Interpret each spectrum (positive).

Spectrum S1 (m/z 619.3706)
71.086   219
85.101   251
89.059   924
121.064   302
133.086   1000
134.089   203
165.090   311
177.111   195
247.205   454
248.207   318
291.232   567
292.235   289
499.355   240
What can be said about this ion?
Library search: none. Formula: undetermined. Low-mass fragments fit 133.086 C6H13O3+, 121.064 C8H9O+, 89.059 C4H9O2+, 85.101 C6H13+, 71.086 C5H11+. Retention time: 591 s.

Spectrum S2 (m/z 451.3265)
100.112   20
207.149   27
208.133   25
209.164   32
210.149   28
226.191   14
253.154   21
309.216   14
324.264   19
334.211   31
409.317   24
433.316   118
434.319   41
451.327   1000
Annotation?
Ion C24H43N4O4+, likely [M+H]+ of C24H42N4O4; structure open. Retention time: 230 s.
Peak formulas, by exact mass: 100.112 = C6H14N+; 207.149 = C12H19N2O+; 208.133 = C12H18NO2+; 209.164 = C12H21N2O+; 210.149 = C12H20NO2+; 226.191 = C12H24N3O+; 253.154 = C13H21N2O3+; 309.216 = C17H29N2O3+; 324.264 = C18H34N3O2+; 334.211 = C18H28N3O3+; 409.317 = C22H41N4O3+; 433.316 = C24H41N4O3+; 451.327 = precursor
Possible structures for C24H42N4O4 [M+H]+ (probability): O=C1CC=CCC(=O)NCCCCCCNC(=O)CCCCC(=O)NCCCCCCN1 (in silico) 10%; something else 90%

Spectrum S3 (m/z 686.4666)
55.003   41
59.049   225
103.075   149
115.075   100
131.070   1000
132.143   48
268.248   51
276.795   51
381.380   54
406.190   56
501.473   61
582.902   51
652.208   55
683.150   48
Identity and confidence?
Ion C33H68NO13+, likely [M+NH4]+ of C33H64O13; structure open. Retention time: 531 s.
Peak formulas, by exact mass: 59.049 = C3H7O+; 103.075 = C5H11O2+; 115.075 = C6H11O2+; 131.070 = C6H11O3+; 406.190 = C14H32NO12+

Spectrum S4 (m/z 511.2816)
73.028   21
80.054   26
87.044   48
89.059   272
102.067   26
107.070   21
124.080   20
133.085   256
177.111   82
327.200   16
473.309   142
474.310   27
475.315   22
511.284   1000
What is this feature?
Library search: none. Formula: undetermined. Low-mass fragments fit 133.085 C6H13O3+, 107.070 C4H11O3+, 89.059 C4H9O2+, 87.044 C4H7O2+, 73.028 C3H5O2+. Retention time: 288 s.

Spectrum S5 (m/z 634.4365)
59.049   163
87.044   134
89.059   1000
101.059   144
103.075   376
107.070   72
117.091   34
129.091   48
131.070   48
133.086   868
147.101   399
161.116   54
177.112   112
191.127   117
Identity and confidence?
Ion C29H64NO13+, likely [M+NH4]+ of C29H60O13; structure open. Class: Organooxygen compounds. Retention time: 350 s.
Peak formulas, by exact mass: 59.049 = C3H7O+; 87.044 = C4H7O2+; 89.059 = C4H9O2+; 101.059 = C5H9O2+; 103.075 = C5H11O2+; 107.070 = C4H11O3+; 129.091 = C7H13O2+; 131.070 = C6H11O3+; 133.086 = C6H13O3+; 147.101 = C7H15O3+; 161.116 = C8H17O3+; 177.112 = C8H17O4+; 191.127 = C9H19O4+
Possible structures for C29H60O13 [M+NH4]+ (probability): CCCCOCCOCCOCCOCCOCCOCCOCCOCCOCCOCCOCCOCCOC 14%; something else 86%

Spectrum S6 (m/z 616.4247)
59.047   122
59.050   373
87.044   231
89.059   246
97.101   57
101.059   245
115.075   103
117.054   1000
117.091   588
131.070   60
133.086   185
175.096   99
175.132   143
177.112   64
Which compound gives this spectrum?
Ion C29H62NO12+, likely [M+NH4]+ of C29H58O12; structure open. Retention time: 480 s.
Peak formulas, by exact mass: 59.050 = C3H7O+; 87.044 = C4H7O2+; 89.059 = C4H9O2+; 97.101 = C7H13+; 101.059 = C5H9O2+; 115.075 = C6H11O2+; 117.054 = C5H9O3+; 117.091 = C6H13O2+; 131.070 = C6H11O3+; 133.086 = C6H13O3+; 175.096 = C8H15O4+; 175.132 = C9H19O3+; 177.112 = C8H17O4+
Possible structures for C29H58O12 [M+NH4]+ (probability): CC(O)COC(C)COC(C)COC(C)COC(C)COC(C)COC(C)COC(C)COC(C)COCC(=O)O (in silico) 9%; CC(CO)OCC(C)OCC(C)OCC(C)OCC(C)OCC(C)OCC(C)OCC(C)OCC(C)OCC(=O)O (in silico) 4%; something else 87%

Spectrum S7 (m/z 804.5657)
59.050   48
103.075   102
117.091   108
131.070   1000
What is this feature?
Ion C39H82NO15+, likely [M+NH4]+ of C39H78O15; structure open. Retention time: 556 s.
Peak formulas, by exact mass: 59.050 = C3H7O+; 103.075 = C5H11O2+; 117.091 = C6H13O2+; 131.070 = C6H11O3+
Possible structures for C39H78O15 [M+NH4]+ (probability): CC(O)COC(C)COC(C)COC(C)COC(C)COC(C)COC(C)COC(C)COC(C)COC(C)COC(C)COC(C)COC(C)C(=O)O (in silico) 7%; CC(O)COC(C)COC(C)COC(C)COC(C)COC(C)COC(C)COC(C)COC(C)COC(C)COC(C)COC(C)COCCC(=O)O 6%; something else 87%

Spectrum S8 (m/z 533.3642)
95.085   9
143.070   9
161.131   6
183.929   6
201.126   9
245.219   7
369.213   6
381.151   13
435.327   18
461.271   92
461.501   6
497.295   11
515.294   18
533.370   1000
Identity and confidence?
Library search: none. Formula: undetermined. Low-mass fragments fit 143.070 C7H11O3+, 95.085 C7H11+. Retention time: 455 s.

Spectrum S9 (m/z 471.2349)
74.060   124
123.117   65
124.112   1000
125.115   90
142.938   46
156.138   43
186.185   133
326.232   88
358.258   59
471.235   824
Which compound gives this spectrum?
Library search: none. Formula: undetermined. Low-mass fragments fit 124.112 C8H14N+, 123.117 C9H15+, 74.060 C3H8NO+. Retention time: 683 s.

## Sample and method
Source given for the study: environmental samples
Mass spectrometer: LTQ Orbitrap Elite
Material: aerosol
Site: Imperial Beach
Method: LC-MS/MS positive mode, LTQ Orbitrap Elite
Setting: coastal air
Latitude and longitude as deposited: 32.58 N, 117.13 W
Project: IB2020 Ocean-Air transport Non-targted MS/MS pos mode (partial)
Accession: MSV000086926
